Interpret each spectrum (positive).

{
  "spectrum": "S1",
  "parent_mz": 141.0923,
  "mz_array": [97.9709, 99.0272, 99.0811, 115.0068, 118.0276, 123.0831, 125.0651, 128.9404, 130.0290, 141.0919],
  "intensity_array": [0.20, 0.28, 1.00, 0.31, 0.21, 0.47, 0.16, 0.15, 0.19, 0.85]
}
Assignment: The ion is C8H13O2+. A better scan would help confirm this. It comes off at 0.6 min.

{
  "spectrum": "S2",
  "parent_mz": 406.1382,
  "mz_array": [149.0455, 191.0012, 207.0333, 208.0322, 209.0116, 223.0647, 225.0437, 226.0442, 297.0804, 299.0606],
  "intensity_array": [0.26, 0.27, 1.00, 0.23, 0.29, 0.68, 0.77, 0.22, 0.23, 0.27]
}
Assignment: Not annotated. It comes off at 0.8 min.

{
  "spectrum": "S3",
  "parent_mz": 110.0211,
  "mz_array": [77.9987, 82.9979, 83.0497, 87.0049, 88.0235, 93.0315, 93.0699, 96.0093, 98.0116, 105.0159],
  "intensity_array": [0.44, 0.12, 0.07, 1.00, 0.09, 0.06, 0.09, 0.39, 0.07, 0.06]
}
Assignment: Likely magnesium adduct ion: MgC2H7O2Na+. It comes off at 0.8 min.

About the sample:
Acquired on: maXis
Method: maXis
Run type: blank
Project: UCSF E lenta cultures of 30 isolates
